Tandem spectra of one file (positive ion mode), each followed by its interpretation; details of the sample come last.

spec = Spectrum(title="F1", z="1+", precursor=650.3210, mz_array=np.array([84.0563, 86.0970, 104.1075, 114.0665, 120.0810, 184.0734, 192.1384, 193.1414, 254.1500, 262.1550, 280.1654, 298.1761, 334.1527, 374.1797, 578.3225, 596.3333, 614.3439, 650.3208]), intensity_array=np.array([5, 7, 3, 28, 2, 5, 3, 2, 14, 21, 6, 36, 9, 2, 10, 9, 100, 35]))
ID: Low-mass fragments fit 114.0665 C4H8N3O+, 86.0970 C5H12N+. Retention 7.6 min.

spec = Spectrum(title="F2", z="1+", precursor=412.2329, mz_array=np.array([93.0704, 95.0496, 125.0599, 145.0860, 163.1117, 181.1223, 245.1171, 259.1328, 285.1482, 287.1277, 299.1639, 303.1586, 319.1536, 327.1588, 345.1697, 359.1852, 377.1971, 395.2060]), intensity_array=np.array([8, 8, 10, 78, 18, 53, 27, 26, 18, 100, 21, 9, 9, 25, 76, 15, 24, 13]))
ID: Likely formula C21H30O7 ([M+NH4]+, ion C21H34NO7+). Confidence 0.95. Retention 7.7 min.
Assigned peaks: 395.2060: C21H31O7+ (NH3 lost); 377.1971: C21H29O6+ (H2O + NH3 lost); 359.1852: C21H27O5+ (2 H2O + NH3 lost); 345.1697: C20H25O5+ (CH9NO2 lost); 327.1588: C20H23O4+ (CH11NO3 lost); 299.1639: C19H23O3+; 285.1482: C18H21O3+; 181.1223: C11H17O2+; 163.1117: C11H15O+; 145.0860: C7H13O3+; 125.0599: C7H9O2+; 95.0496: C6H7O+; 93.0704: C7H9+

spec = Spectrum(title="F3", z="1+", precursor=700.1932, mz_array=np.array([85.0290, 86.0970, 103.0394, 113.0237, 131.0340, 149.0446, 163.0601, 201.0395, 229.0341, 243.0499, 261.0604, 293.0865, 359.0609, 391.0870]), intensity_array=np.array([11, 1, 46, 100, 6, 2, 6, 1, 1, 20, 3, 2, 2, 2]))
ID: Likely formula C26H34O21 ([M+NH4]+, ion C26H38NO21+). Confidence 0.89. Retention 7.7 min.
Assigned peaks: 243.0499: C10H11O7+; 163.0601: C6H11O5+; 131.0340: C5H7O4+; 113.0237: C5H5O3+; 103.0394: C4H7O3+; 85.0290: C4H5O2+

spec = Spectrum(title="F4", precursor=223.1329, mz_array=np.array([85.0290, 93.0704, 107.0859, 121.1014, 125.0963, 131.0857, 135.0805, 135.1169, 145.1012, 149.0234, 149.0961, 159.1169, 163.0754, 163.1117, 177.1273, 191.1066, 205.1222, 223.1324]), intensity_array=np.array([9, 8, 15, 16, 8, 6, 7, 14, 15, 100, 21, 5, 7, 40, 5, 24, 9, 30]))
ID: Likely formula C13H18O3 ([M+H]+, ion C13H19O3+). Confidence 0.75. Retention 7.9 min.
Assigned peaks: 223.1324: C13H19O3+ (precursor); 205.1222: C13H17O2+ (H2O lost); 191.1066: C12H15O2+ (CH4O lost); 177.1273: C12H17O+ (CH2O2 lost); 163.1117: C11H15O+ (C2H4O2 lost); 163.0754: C10H11O2+ (C3H8O lost); 159.1169: C12H15+ (CH2O2 + H2O lost); 149.0961: C10H13O+ (C3H6O2 lost); 145.1012: C11H13+ (C2H6O3 lost); 135.1169: C10H15+ (C3H4O3 lost); 135.0805: C9H11O+ (C4H8O2 lost); 131.0857: C10H11+ (C3H8O3 lost); 125.0963: C8H13O+ (C5H6O2 lost); 121.1014: C9H13+; 107.0859: C8H11+; 93.0704: C7H9+; 85.0290: C4H5O2+

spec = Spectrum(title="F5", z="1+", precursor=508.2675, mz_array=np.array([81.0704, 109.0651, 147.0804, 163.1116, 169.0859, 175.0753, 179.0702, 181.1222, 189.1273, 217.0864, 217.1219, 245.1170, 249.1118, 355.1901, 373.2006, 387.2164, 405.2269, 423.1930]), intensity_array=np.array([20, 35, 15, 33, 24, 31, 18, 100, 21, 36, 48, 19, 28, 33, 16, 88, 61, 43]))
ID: Low-mass fragments fit 163.1116 C11H15O+, 147.0804 C10H11O+, 109.0651 C7H9O+, 81.0704 C6H9+. Retention 8.1 min.

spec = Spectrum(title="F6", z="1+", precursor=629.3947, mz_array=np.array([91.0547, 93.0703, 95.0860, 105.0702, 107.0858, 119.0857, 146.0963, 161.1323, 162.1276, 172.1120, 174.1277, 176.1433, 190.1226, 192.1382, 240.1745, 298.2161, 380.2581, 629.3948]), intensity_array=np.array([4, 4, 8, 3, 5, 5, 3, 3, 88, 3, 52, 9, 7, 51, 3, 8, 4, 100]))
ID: Formula candidates: C39H53N2O5+ (score 0.43, explains 95%). Low-mass fragments fit 174.1277 C12H16N+, 162.1276 C11H16N+, 119.0857 C9H11+, 107.0858 C8H11+, 95.0860 C7H11+. Retention 8.1 min.

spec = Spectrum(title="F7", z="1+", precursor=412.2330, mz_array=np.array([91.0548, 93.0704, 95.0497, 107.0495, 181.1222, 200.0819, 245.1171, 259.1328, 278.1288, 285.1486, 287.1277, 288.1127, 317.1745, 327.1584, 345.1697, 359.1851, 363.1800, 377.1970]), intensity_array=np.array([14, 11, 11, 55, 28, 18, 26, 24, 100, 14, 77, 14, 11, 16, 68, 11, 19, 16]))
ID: Likely formula C21H30O7 ([M+NH4]+, ion C21H34NO7+). Retention 7.9 min.

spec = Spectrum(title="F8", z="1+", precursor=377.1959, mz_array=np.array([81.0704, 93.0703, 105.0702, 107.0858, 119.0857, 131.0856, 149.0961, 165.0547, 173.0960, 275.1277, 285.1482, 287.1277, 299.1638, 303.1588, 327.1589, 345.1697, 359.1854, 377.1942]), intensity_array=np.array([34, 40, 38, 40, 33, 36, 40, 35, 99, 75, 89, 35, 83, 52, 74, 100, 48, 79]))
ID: Mass differences fit H2O to 359.1854, CH4O to 345.1697. Low-mass fragments fit 173.0960 C12H13O+, 149.0961 C10H13O+, 131.0856 C10H11+, 119.0857 C9H11+, 107.0858 C8H11+, 105.0702 C8H9+, 93.0703 C7H9+, 81.0704 C6H9+. Retention 8.1 min.

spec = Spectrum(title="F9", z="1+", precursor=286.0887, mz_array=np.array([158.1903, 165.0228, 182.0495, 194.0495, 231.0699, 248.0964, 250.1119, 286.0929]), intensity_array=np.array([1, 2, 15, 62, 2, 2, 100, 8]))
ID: Likely formula C11H16ClN5S ([M+H]+, ion C11H17ClN5S+). Confidence 0.74. Retention 7.5 min.
Assigned peaks: 250.1119: C11H16N5S+ (HCl lost); 194.0495: C7H8N5S+ (C4H9Cl lost); 182.0495: C6H8N5S+

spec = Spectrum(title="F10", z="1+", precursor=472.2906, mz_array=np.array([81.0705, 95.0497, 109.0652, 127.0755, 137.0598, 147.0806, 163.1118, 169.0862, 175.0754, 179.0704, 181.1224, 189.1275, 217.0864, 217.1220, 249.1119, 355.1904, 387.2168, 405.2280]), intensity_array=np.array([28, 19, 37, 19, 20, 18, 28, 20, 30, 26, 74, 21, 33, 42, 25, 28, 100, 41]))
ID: Likely formula C24H38O8 ([M+NH4]+, ion C24H42NO8+). Confidence 0.88. Retention 7.5 min.
Assigned peaks: 405.2280: C23H33O6+ (CH9NO2 lost); 387.2168: C23H31O5+ (CH11NO3 lost); 355.1904: C22H27O4+; 249.1119: C14H17O4+; 217.1220: C14H17O2+; 217.0864: C13H13O3+; 189.1275: C13H17O+; 181.1224: C11H17O2+; 179.0704: C10H11O3+; 175.0754: C11H11O2+; 169.0862: C9H13O3+; 163.1118: C11H15O+; 147.0806: C10H11O+; 137.0598: C8H9O2+; 127.0755: C7H11O2+; 109.0652: C7H9O+; 95.0497: C6H7O+; 81.0705: C6H9+

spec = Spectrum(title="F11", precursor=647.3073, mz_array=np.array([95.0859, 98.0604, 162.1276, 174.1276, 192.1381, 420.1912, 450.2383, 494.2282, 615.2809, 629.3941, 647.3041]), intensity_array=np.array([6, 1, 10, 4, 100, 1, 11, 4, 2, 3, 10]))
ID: Likely formula C35H42N4O8 ([M+H]+, ion C35H43N4O8+). Confidence 0.81. Retention 8.1 min.
Assigned peaks: 647.3041: C35H43N4O8+ (precursor); 494.2282: C27H32N3O6+; 450.2383: C23H34N2O7+•; 192.1381: C12H18NO+; 174.1276: C12H16N+; 162.1276: C11H16N+; 95.0859: C7H11+

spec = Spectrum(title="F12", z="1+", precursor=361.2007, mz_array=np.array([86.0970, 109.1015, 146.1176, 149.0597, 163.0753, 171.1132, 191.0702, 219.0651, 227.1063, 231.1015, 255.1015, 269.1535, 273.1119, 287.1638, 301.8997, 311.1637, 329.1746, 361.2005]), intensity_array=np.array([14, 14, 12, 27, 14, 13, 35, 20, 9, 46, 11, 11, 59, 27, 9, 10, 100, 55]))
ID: Mass differences fit CH4O to 329.1746. Low-mass fragments fit 171.1132 C8H15N2O2+, 146.1176 C7H16NO2+, 109.1015 C8H13+, 86.0970 C5H12N+. Retention 8.1 min.

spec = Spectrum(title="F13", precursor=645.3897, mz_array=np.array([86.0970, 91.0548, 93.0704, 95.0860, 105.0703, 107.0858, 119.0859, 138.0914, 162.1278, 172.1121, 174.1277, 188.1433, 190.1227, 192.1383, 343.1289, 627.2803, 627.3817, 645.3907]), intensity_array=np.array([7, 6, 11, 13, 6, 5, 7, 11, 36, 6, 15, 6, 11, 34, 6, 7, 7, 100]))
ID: Formula candidates: C39H53N2O6+ (score 0.67, explains 92%). The first would be C39H52N2O6 as [M+H]+. If C39H53N2O6+: fragments: 627.3817 C39H51N2O5+, 343.1289 C18H19N2O5+, 192.1383 C12H18NO+, 190.1227 C12H16NO+, 188.1433 C13H18N+, 174.1277 C12H16N+, 172.1121 C12H14N+, 162.1278 C11H16N+, 138.0914 C8H12NO+, 119.0859 C9H11+, 107.0858 C8H11+, 105.0703 C8H9+, 95.0860 C7H11+, 93.0704 C7H9+, 91.0548 C7H7+, 86.0970 C5H12N+. Mass differences fit H2O to 627.3817. Retention 7.9 min.

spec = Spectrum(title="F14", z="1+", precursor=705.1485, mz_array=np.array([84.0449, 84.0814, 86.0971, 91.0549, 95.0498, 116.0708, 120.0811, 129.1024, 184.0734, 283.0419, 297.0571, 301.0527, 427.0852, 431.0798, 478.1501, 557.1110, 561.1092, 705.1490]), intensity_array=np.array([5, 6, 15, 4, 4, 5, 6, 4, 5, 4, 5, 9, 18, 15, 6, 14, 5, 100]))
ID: Low-mass fragments fit 129.1024 C6H13N2O+, 116.0708 C5H10NO2+, 95.0498 C6H7O+, 86.0971 C5H12N+, 84.0814 C5H10N+, 84.0449 C4H6NO+. Retention 7.8 min.

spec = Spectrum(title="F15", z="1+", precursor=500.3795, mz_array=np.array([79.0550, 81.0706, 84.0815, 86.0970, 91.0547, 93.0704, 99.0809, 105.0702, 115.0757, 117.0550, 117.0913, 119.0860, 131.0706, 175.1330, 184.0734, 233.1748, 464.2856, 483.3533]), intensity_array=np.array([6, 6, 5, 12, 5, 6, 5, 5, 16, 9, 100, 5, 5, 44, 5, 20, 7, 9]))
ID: [M+NH4]+ of C24H50O9; probably PPG (8), CC(O)COC(C)COC(C)COC(C)COC(C)COC(C)COC(C)COC(C)CO or a near isomer. Confidence 0.80. Retention 7.8 min.
Assigned peaks: 483.3533: C24H51O9+ (NH3 lost); 233.1748: C12H25O4+; 175.1330: C9H19O3+; 131.0706: C6H11O3+; 119.0860: C9H11+; 117.0913: C6H13O2+; 117.0550: C5H9O3+; 115.0757: C6H11O2+; 105.0702: C8H9+; 99.0809: C6H11O+; 93.0704: C7H9+; 91.0547: C7H7+; 81.0706: C6H9+; 79.0550: C6H7+
Ranked candidates for C24H50O9 [M+NH4]+: PPG (8), CC(O)COC(C)COC(C)COC(C)COC(C)COC(C)COC(C)COC(C)CO: 0.21; something else: 0.79

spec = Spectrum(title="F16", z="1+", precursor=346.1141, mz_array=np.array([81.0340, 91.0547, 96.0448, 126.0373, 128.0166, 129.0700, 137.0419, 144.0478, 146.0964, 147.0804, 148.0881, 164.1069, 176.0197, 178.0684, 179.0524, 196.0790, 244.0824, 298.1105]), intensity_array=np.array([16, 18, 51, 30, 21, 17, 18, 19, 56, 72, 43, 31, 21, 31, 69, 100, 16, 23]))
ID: Likely formula C15H23NO4S2 ([M+H]+, ion C15H24NO4S2+). Confidence 0.87. Retention 7.6 min.
Assigned peaks: 298.1105: C14H20NO4S+ (CH4S lost); 244.0824: C11H18NOS2+; 196.0790: C10H14NOS+; 179.0524: C10H11OS+; 178.0684: C10H12NS+; 176.0197: C6H10NOS2+; 164.1069: C10H14NO+; 148.0881: C10H12O+•; 147.0804: C10H11O+; 146.0964: C10H12N+; 144.0478: C6H10NOS+; 137.0419: C8H9S+; 129.0700: C10H9+; 128.0166: C5H6NOS+; 126.0373: C6H8NS+; 96.0448: C5H6NO+; 91.0547: C7H7+; 81.0340: C5H5O+

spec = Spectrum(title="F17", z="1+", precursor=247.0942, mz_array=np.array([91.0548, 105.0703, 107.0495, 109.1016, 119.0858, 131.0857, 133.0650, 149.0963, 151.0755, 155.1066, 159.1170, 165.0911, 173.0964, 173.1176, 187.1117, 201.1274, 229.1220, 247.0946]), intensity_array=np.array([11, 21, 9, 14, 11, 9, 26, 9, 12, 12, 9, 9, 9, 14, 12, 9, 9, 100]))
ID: Likely formula C12H16O4 ([M+Na]+, ion C12H16NaO4+). A better scan would help confirm this. Confidence 0.91. Retention 7.6 min.
Assigned peaks: 247.0946: C12H16NaO4+ (precursor); 173.0964: C12H13O+ (H3NaO3 lost); 165.0911: C10H13O2+ (C2H3NaO2 lost); 155.1066: C9H15O2+ (C3HNaO2 lost); 151.0755: C9H11O2+ (C3H5NaO2 lost); 149.0963: C10H13O+ (C2H3NaO3 lost); 133.0650: C9H9O+; 131.0857: C10H11+; 119.0858: C9H11+; 109.1016: C8H13+; 107.0495: C7H7O+; 105.0703: C8H9+; 91.0548: C7H7+

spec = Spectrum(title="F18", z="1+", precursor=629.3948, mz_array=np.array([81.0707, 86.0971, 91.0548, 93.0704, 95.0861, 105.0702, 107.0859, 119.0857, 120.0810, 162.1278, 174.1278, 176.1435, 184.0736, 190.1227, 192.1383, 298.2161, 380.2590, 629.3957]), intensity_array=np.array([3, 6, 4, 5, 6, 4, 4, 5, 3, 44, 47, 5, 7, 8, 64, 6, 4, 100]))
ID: Formula candidates: C39H53N2O5+ (score 0.45, explains 90%). Low-mass fragments fit 174.1278 C12H16N+, 162.1278 C11H16N+, 119.0857 C9H11+, 107.0859 C8H11+, 105.0702 C8H9+, 95.0861 C7H11+, 93.0704 C7H9+, 91.0548 C7H7+, 86.0971 C5H12N+. Retention 7.9 min.

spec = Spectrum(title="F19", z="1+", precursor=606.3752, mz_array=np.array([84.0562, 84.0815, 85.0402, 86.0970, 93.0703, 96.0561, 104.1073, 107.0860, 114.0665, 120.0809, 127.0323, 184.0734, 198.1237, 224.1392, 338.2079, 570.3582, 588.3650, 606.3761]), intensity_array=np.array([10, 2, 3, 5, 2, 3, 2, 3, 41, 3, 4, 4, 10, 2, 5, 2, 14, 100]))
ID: Best ion formula, uncertain: C32H52N3O8+. Confidence 0.61. Retention 7.9 min.
Assigned peaks: 606.3761: C32H52N3O8+ (precursor); 588.3650: C32H50N3O7+ (H2O lost); 338.2079: C17H28N3O4+; 224.1392: C11H18N3O2+; 198.1237: C9H16N3O2+; 184.0734: C9H12O4+•; 114.0665: C4H8N3O+; 107.0860: C8H11+; 104.1073: C5H14NO+; 96.0561: C4H6N3+; 93.0703: C7H9+; 86.0970: C5H12N+; 85.0402: C3H5N2O+; 84.0815: C5H10N+; 84.0562: C3H6N3+

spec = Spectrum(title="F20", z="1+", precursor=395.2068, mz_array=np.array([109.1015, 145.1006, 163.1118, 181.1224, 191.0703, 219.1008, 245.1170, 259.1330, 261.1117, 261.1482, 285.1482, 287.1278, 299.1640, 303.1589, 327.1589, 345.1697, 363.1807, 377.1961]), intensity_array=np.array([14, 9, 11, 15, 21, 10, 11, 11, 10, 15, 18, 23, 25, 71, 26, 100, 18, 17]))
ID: Likely formula C21H30O7 ([M+H]+, ion C21H31O7+). Confidence 0.90. Retention 7.7 min.
Assigned peaks: 377.1961: C21H29O6+ (H2O lost); 363.1807: C20H27O6+ (CH4O lost); 345.1697: C20H25O5+ (CH6O2 lost); 327.1589: C20H23O4+ (CH8O3 lost); 303.1589: C18H23O4+ (C3H8O3 lost); 299.1640: C19H23O3+ (C2H8O4 lost); 285.1482: C18H21O3+; 261.1482: C16H21O3+; 261.1117: C15H17O4+; 259.1330: C16H19O3+; 245.1170: C15H17O3+; 191.0703: C11H11O3+; 181.1224: C11H17O2+; 163.1118: C11H15O+; 145.1006: C11H13+; 109.1015: C8H13+

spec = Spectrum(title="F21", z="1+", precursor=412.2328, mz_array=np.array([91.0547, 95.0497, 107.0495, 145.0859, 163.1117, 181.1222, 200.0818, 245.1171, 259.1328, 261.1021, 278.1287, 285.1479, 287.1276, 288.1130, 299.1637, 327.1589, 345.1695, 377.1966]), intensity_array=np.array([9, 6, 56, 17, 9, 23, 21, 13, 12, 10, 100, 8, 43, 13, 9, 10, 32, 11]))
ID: Likely formula C21H30O7 ([M+NH4]+, ion C21H34NO7+). Retention 7.8 min.

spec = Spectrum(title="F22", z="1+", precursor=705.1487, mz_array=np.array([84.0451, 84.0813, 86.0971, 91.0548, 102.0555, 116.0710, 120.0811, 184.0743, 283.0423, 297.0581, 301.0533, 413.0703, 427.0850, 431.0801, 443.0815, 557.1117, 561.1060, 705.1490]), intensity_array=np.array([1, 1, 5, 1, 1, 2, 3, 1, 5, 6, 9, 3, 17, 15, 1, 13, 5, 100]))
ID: Formula candidates: C22H34N4O20P+ (score 0.10, explains 89%). Low-mass fragments fit 116.0710 C5H10NO2+, 102.0555 C4H8NO2+, 91.0548 C7H7+, 84.0813 C5H10N+. Retention 7.7 min.

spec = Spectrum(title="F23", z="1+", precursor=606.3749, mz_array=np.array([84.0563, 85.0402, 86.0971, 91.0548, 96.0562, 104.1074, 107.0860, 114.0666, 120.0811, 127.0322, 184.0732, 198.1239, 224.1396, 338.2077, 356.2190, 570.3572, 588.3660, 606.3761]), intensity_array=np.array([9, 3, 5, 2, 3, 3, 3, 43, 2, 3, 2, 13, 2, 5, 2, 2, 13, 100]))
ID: Best ion formula, uncertain: C32H52N3O8+. Confidence 0.61. Retention 7.8 min.
Assigned peaks: 606.3761: C32H52N3O8+ (precursor); 588.3660: C32H50N3O7+ (H2O lost); 356.2190: C17H30N3O5+; 338.2077: C17H28N3O4+; 224.1396: C11H18N3O2+; 198.1239: C9H16N3O2+; 114.0666: C4H8N3O+; 107.0860: C8H11+; 104.1074: C5H14NO+; 96.0562: C4H6N3+; 91.0548: C7H7+; 86.0971: C5H12N+; 85.0402: C3H5N2O+; 84.0563: C3H6N3+

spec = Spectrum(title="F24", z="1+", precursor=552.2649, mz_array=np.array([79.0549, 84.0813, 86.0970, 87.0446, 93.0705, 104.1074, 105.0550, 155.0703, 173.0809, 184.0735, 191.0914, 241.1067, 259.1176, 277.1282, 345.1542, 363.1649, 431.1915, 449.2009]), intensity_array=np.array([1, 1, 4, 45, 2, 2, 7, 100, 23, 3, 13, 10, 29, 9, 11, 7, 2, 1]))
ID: Likely CC(O)CC(=O)OC(C)CC(=O)OC(C)CC(=O)OC(C)CC(=O)OC(C)CC(=O)OC(C)CC(=O)O (C24H38O13, [M+NH4]+). Likely class: Carboxylic acids and derivatives. Confidence 0.76. Retention 8.0 min.
Assigned peaks: 363.1649: C16H27O9+; 345.1542: C16H25O8+; 277.1282: C12H21O7+; 259.1176: C12H19O6+; 241.1067: C12H17O5+; 191.0914: C8H15O5+; 173.0809: C8H13O4+; 155.0703: C8H11O3+; 105.0550: C4H9O3+; 87.0446: C4H7O2+
Ranked candidates for C24H38O13 [M+NH4]+: CC(O)CC(=O)OC(C)CC(=O)OC(C)CC(=O)OC(C)CC(=O)OC(C)CC(=O)OC(C)CC(=O)O: 0.76; something else: 0.24

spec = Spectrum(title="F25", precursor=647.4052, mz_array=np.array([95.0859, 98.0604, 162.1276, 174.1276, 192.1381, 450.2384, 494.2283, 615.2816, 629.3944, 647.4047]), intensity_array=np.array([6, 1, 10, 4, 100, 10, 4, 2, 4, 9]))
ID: Formula candidates: C39H55N2O6+ (score 0.45, explains 76%). Low-mass fragments fit 162.1276 C11H16N+, 95.0859 C7H11+. Retention 8.1 min.

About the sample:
Species named by the depositors: Lingulodinium
Instrument: Q Exactive
Study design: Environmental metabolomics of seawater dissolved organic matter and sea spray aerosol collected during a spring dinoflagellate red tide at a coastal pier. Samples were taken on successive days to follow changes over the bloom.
Method: positive mode
Material: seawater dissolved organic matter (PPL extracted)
Setting: coastal pier, red tide bloom
Study: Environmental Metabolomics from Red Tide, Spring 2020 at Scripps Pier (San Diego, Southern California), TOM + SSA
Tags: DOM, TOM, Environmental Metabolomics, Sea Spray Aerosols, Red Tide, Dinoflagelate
